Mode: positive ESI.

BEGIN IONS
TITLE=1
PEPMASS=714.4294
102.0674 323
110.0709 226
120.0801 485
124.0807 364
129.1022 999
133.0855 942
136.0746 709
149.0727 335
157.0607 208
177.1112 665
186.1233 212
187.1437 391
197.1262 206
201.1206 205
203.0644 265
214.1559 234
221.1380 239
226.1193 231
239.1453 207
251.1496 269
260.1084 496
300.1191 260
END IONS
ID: Small ions: 157.0607 C6H9N2O3+, 129.1022 C6H13N2O+, 120.0801 C8H10N+, 110.0709 C5H8N3+. Often a marker: 120.0801 (phenylalanine immonium), 110.0709 (histidine immonium); isomers are possible. Formula: undetermined. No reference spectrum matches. RT = 316 s

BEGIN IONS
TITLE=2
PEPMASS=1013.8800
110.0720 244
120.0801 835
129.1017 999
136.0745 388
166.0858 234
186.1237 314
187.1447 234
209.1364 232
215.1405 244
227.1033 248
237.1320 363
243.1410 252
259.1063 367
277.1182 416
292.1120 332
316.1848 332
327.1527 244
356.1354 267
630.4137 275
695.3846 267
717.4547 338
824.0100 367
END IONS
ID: Small ions: 120.0801 C8H10N+. Often a marker: 120.0801 (phenylalanine immonium); isomers are possible. Formula: undetermined. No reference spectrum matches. RT = 401 s

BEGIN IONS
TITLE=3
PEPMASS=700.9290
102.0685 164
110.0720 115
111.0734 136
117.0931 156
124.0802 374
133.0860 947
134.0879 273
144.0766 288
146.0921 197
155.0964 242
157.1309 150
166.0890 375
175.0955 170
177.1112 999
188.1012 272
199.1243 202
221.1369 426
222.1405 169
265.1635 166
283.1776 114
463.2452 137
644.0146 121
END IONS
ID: Small ions: 146.0921 C5H12N3O2+, 144.0766 C5H10N3O2+, 133.0860 C6H13O3+. Often a marker: 133.0860 (polyethylene glycol unit); isomers are possible. Formula: undetermined. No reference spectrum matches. RT = 313 s

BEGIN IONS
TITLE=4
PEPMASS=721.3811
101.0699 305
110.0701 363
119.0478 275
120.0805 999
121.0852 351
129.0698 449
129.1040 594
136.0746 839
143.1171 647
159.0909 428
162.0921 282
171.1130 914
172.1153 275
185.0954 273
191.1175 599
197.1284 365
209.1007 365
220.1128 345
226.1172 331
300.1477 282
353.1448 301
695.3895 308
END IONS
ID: Small ions: 171.1130 C8H15N2O2+, 159.0909 C10H11N2+, 129.0698 C10H9+, 120.0805 C8H10N+. Often a marker: 159.0909 (tryptophan immonium), 120.0805 (phenylalanine immonium); isomers are possible. Formula: undetermined. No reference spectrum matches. RT = 329 s

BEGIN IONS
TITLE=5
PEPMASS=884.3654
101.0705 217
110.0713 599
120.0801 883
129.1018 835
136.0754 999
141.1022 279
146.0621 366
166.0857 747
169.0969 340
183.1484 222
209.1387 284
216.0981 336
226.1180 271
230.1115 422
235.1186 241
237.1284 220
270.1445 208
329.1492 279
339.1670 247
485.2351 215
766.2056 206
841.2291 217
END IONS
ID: Small ions: 169.0969 C8H13N2O2+, 141.1022 C7H13N2O+, 136.0754 C8H10NO+, 120.0801 C8H10N+, 110.0713 C5H8N3+, 101.0705 C4H9N2O+. Often a marker: 136.0754 (tyrosine immonium), 120.0801 (phenylalanine immonium), 110.0713 (histidine immonium); isomers are possible. Formula: undetermined. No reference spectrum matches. RT = 323 s

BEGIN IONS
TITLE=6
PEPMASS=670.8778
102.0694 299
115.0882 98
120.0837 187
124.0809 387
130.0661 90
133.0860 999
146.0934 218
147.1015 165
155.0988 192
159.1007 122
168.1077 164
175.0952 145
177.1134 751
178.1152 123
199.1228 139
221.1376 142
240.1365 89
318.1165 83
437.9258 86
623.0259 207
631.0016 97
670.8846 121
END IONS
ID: Small ions: 147.1015 C7H15O3+, 133.0860 C6H13O3+. Often a marker: 133.0860 (polyethylene glycol unit); isomers are possible. Formula: undetermined. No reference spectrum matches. RT = 311 s

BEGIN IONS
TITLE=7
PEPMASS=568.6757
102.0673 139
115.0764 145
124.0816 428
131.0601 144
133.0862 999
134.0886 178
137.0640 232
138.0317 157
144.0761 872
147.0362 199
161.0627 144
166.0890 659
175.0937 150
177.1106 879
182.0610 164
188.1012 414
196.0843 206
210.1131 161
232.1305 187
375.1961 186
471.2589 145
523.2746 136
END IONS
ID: Small ions: 144.0761 C5H10N3O2+, 133.0862 C6H13O3+, 131.0601 C8H7N2+. Often a marker: 133.0862 (polyethylene glycol unit); isomers are possible. Formula: undetermined. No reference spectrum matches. RT = 328 s

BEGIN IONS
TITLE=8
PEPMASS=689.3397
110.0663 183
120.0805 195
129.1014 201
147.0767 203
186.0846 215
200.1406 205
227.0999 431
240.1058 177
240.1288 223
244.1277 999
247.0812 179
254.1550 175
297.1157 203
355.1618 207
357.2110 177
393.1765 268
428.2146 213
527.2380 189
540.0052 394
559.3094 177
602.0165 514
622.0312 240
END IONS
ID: Small ions: 147.0767 C5H11N2O3+, 120.0805 C8H10N+. Often a marker: 120.0805 (phenylalanine immonium); isomers are possible. Formula: undetermined. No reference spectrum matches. RT = 278 s

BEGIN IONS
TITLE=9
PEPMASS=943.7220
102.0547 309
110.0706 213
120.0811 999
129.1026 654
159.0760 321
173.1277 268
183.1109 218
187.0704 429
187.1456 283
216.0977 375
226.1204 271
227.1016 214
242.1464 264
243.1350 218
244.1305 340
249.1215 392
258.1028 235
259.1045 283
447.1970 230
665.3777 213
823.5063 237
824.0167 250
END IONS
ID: Small ions: 159.0760 C6H11N2O3+, 129.1026 C6H13N2O+, 120.0811 C8H10N+, 110.0706 C5H8N3+, 102.0547 C4H8NO2+. Often a marker: 120.0811 (phenylalanine immonium), 110.0706 (histidine immonium); isomers are possible. Formula: undetermined. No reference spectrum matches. RT = 405 s

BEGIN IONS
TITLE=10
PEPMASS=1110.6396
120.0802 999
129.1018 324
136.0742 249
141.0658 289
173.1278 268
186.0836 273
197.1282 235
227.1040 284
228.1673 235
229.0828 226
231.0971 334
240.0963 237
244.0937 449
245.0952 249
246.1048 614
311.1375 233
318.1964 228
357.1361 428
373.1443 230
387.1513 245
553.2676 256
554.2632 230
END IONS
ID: Small ions: 141.0658 C6H9N2O2+, 120.0802 C8H10N+. Often a marker: 120.0802 (phenylalanine immonium); isomers are possible. Formula: undetermined. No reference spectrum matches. RT = 413 s

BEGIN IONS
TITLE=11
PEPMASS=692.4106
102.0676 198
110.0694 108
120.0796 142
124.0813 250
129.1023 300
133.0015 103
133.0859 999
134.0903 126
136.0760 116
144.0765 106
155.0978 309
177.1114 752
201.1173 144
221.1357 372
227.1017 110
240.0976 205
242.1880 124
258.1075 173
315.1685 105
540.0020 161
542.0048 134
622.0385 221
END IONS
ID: Small ions: 144.0765 C5H10N3O2+, 136.0760 C8H10NO+, 133.0859 C6H13O3+, 129.1023 C6H13N2O+. Often a marker: 133.0859 (polyethylene glycol unit); isomers are possible. Formula: undetermined. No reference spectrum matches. RT = 313 s

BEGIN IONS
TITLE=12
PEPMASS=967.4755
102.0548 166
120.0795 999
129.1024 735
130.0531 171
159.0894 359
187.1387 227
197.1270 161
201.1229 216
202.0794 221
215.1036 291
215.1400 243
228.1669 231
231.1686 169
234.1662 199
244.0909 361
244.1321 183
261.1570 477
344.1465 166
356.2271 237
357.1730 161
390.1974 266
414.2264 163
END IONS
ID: Small ions: 129.1024 C6H13N2O+, 102.0548 C4H8NO2+. Formula: undetermined. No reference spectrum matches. RT = 387 s

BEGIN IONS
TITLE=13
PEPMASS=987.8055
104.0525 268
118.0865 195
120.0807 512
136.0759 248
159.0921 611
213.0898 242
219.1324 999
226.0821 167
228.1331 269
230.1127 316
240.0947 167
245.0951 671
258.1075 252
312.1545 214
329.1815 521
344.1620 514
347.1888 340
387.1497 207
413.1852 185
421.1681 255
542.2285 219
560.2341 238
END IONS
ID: Small ions: 159.0921 C10H11N2+, 136.0759 C8H10NO+, 120.0807 C8H10N+, 118.0865 C5H12NO2+. Often a marker: 159.0921 (tryptophan immonium), 136.0759 (tyrosine immonium), 120.0807 (phenylalanine immonium); isomers are possible. Formula: undetermined. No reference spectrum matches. RT = 435 s

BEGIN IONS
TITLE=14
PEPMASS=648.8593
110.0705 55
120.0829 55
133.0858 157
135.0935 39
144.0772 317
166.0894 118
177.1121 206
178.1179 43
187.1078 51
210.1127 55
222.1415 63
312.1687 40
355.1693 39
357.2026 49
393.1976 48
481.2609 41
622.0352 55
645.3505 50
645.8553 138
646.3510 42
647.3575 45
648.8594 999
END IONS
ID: Small ions: 133.0858 C6H13O3+, 110.0705 C5H8N3+. Often a marker: 133.0858 (polyethylene glycol unit), 110.0705 (histidine immonium); isomers are possible. Formula: undetermined. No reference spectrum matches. RT = 306 s

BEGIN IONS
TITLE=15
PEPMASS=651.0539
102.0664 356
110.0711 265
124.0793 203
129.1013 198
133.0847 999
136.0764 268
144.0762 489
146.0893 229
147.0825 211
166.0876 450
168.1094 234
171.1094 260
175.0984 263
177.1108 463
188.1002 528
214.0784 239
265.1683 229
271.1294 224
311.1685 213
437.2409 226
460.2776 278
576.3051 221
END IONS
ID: Small ions: 144.0762 C5H10N3O2+, 110.0711 C5H8N3+. Often a marker: 110.0711 (histidine immonium); isomers are possible. Formula: undetermined. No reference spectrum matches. RT = 339 s

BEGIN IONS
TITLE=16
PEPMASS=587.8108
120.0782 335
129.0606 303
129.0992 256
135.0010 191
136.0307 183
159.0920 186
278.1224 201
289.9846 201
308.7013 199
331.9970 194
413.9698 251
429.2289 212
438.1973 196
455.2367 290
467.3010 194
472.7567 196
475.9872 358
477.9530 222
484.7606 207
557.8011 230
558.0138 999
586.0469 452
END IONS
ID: Losses from the precursor: CH2O to 557.8011. Small ions: 159.0920 C10H11N2+. Often a marker: 159.0920 (tryptophan immonium); isomers are possible. Formula: undetermined. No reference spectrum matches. RT = 250 s

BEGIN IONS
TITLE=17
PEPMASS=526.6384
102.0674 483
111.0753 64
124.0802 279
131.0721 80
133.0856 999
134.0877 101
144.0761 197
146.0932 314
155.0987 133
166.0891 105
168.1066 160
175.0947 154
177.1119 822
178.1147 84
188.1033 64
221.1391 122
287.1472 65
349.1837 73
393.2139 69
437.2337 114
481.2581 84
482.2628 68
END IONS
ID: Small ions: 144.0761 C5H10N3O2+, 133.0856 C6H13O3+. Often a marker: 133.0856 (polyethylene glycol unit); isomers are possible. Formula: undetermined. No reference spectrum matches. RT = 323 s

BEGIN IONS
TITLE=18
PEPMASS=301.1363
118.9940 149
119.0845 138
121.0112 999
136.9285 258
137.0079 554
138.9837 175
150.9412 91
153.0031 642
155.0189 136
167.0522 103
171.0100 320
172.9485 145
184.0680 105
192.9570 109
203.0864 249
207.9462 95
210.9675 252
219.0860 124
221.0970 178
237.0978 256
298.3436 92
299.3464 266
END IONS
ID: Formula: undetermined. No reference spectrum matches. RT = 565 s

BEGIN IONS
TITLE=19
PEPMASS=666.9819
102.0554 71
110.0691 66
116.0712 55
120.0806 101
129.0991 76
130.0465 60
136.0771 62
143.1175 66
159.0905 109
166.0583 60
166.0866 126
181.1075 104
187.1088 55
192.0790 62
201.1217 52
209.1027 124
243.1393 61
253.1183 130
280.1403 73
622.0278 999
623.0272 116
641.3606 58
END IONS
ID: Small ions: 166.0866 C9H12NO2+, 143.1175 C7H15N2O+, 120.0806 C8H10N+, 116.0712 C5H10NO2+, 102.0554 C4H8NO2+. Formula: undetermined. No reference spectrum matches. RT = 360 s

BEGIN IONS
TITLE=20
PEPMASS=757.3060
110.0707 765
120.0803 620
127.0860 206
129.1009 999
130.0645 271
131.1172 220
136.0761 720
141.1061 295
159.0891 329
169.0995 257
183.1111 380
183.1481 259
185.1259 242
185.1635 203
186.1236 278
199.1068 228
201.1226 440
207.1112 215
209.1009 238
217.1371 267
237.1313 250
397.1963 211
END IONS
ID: Small ions: 136.0761 C8H10NO+, 130.0645 C9H8N+, 120.0803 C8H10N+, 110.0707 C5H8N3+. Often a marker: 136.0761 (tyrosine immonium), 130.0645 (indole methylene), 120.0803 (phenylalanine immonium); isomers are possible. Formula: undetermined. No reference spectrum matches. RT = 408 s

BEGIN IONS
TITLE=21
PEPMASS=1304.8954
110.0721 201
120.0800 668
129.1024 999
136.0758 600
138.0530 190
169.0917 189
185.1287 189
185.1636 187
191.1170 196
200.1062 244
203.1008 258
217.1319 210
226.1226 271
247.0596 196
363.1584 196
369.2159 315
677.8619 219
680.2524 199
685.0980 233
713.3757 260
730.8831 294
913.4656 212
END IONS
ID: Small ions: 136.0758 C8H10NO+, 129.1024 C6H13N2O+, 120.0800 C8H10N+. Often a marker: 136.0758 (tyrosine immonium), 120.0800 (phenylalanine immonium); isomers are possible. Formula: undetermined. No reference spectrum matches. RT = 409 s

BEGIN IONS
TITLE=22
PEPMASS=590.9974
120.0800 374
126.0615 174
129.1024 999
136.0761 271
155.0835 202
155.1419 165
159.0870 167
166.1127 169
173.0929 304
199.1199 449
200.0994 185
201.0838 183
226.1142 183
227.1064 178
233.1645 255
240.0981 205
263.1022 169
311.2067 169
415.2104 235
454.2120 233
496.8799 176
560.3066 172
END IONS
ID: Small ions: 136.0761 C8H10NO+, 129.1024 C6H13N2O+, 120.0800 C8H10N+. Often a marker: 136.0761 (tyrosine immonium), 120.0800 (phenylalanine immonium); isomers are possible. Formula: undetermined. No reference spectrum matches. RT = 279 s

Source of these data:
Organism: Homo sapiens
MS platform: maXis
Method: aqueous extract, maXis
Material: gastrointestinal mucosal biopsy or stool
Project: Human dataset
Tags: Human, Gastrointestinal tract
